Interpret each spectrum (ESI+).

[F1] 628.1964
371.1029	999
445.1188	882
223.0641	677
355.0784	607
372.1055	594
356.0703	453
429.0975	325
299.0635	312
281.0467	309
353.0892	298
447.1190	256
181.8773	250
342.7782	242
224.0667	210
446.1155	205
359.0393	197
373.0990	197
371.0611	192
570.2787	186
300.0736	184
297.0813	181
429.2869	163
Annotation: Likely siloxane background ion. A better scan would help confirm this. Estimated probability 0.93. It comes off at 481 s.

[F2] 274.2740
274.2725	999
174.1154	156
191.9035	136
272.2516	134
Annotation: Best ion formula, uncertain: C16H36NO2+. It comes off at 547 s.

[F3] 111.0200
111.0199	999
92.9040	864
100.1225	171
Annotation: Best ion formula, uncertain: C2H8O3P+. A better scan would help confirm this. It comes off at 439 s.

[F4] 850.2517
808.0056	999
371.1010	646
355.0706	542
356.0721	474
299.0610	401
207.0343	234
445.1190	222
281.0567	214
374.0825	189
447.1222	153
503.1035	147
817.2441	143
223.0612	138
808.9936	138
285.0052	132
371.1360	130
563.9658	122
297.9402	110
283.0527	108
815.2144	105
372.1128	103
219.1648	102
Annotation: Likely siloxane background ion. A better scan would help confirm this. Estimated probability 0.93. It comes off at 550 s.

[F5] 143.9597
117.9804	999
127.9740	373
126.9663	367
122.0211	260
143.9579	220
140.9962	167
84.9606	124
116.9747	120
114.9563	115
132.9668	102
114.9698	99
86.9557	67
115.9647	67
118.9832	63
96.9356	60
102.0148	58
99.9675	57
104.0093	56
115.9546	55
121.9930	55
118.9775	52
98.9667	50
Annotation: Likely inorganic or metal-containing ion. Estimated probability 0.80. It comes off at 600 s.

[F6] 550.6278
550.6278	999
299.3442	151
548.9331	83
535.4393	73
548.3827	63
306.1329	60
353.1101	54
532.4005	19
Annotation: Best ion formula, uncertain: C38H80N+. It comes off at 596 s.

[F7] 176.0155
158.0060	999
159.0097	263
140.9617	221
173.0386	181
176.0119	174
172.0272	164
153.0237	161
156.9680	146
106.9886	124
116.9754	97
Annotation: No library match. Candidate ion formulas, none certain: C9H6NOS+ 0.26. It comes off at 162 s.

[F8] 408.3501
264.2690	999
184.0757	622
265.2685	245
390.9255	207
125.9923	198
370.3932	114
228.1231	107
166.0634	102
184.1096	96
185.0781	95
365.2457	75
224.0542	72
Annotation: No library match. Candidate ion formulas, none certain: C25H46NO3+ 0.36. It comes off at 472 s.

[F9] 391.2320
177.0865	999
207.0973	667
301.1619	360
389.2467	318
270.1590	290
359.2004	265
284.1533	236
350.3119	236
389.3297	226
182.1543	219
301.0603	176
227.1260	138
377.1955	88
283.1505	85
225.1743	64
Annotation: [M+H]+ of C15H30N6O6, probably Hexa(methoxymethyl)melamine, COCN(COC)c1nc(N(COC)COC)nc(N(COC)COC)n1. Likely class: Organonitrogen compounds. Estimated probability 0.86. It comes off at 592 s.
Assigned peaks: 177.0865 = C6H13N2O4+; 182.1543 = C11H20NO+; 301.1619 = C11H21N6O4+ (loss of C4H10O2)
Structure candidates for C15H30N6O6 [M+H]+, most likely first: Hexa(methoxymethyl)melamine, COCN(COC)c1nc(N(COC)COC)nc(N(COC)COC)n1, p=86%; not listed, p=14%

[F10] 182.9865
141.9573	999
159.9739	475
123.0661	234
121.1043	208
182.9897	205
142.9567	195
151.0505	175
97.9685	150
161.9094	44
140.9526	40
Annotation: Likely inorganic or metal-containing ion. A better scan would help confirm this. Estimated probability 0.74. It comes off at 261 s.

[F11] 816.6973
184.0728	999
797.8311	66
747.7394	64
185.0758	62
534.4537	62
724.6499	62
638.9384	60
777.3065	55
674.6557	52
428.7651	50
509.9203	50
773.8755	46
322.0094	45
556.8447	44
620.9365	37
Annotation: Likely the lipid SM 41:2;O2 (C46H91N2O6P, [M+NH4]+). Estimated probability 0.74. It comes off at 401 s.
Assigned peaks: 724.6499 = C43H87N3O3P+ (loss of C3H8O3)

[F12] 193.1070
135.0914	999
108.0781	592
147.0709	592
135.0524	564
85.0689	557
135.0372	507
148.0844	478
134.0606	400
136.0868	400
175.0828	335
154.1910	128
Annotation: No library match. No formula scored well. Precursor loses CH3NO to 148.0844. Fragments with one fitting formula: 135.0914 C8H11N2+. It comes off at 597 s.

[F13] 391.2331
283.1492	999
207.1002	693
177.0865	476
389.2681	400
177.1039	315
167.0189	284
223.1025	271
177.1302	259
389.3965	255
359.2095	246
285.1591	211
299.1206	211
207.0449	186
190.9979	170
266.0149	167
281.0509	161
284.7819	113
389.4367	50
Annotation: [M+H]+ of C15H30N6O6; best candidate, uncertain: Hexa(methoxymethyl)melamine, COCN(COC)c1nc(N(COC)COC)nc(N(COC)COC)n1. A better scan would help confirm this. Estimated probability 0.69. It comes off at 523 s.
Assigned peaks: 167.0189 = C5H3N4O3+; 177.0865 = C6H13N2O4+; 223.1025 = C6H15N4O5+
Structure candidates for C15H30N6O6 [M+H]+, most likely first: Hexa(methoxymethyl)melamine, COCN(COC)c1nc(N(COC)COC)nc(N(COC)COC)n1, p=69%; COCN(Cc1nc(N(COC)COC)nc(N(COC)COC)n1)OC, p=3%; not listed, p=28%

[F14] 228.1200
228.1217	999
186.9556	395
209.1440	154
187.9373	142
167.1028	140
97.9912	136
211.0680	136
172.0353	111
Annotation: Best ion formula, uncertain: C9H19NNaO4+. This ion alone may not settle the call. It comes off at 139 s.

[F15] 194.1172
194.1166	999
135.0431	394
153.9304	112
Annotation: Best ion formula, uncertain: C11H16NO2+. A better scan would help confirm this. Estimated probability 0.77. It comes off at 416 s.
Assigned peaks: 135.0431 = C8H7O2+ (loss of C3H9N); 194.1166 = precursor

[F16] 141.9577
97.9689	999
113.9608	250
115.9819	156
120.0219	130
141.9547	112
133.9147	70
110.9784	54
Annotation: Likely inorganic or metal-containing ion. Estimated probability 0.80. It comes off at 125 s.

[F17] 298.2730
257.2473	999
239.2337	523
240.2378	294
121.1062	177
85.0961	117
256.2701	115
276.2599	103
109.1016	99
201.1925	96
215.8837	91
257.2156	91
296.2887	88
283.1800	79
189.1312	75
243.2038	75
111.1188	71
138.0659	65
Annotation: Ion formula C18H36NO2+; adduct and structure open. A better scan would help confirm this. Much of the strong signal is not assigned to this ion. It comes off at 453 s.

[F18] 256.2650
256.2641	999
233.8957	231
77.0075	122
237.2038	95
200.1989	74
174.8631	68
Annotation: Best ion formula, uncertain: C16H34NO+. A better scan would help confirm this. It comes off at 425 s.

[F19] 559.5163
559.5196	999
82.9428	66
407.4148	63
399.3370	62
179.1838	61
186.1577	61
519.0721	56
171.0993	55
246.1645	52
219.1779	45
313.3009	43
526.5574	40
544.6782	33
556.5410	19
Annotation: Ion formula C34H68N2NaO2+; adduct and structure open. This ion alone may not settle the call. It comes off at 532 s.

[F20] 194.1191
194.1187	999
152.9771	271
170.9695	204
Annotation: Best ion formula, uncertain: C11H16NO2+. A better scan would help confirm this. It comes off at 269 s.

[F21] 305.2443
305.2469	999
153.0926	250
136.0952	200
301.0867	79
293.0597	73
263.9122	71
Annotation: Best ion formula, uncertain: C18H34NaO2+. This ion alone may not settle the call. It comes off at 421 s.

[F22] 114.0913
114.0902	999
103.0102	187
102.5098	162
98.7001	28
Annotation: Best ion formula, uncertain: C6H12NO+. Possibly formed in the source. It comes off at 488 s.

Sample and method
Mass spectrometer: maXis
Sample metadata: method: C18 reverse phase, ESI positive, maXis; run type: blank
Dataset: Children Saliva
Keywords: Saliva Childhood Caries Health
Repository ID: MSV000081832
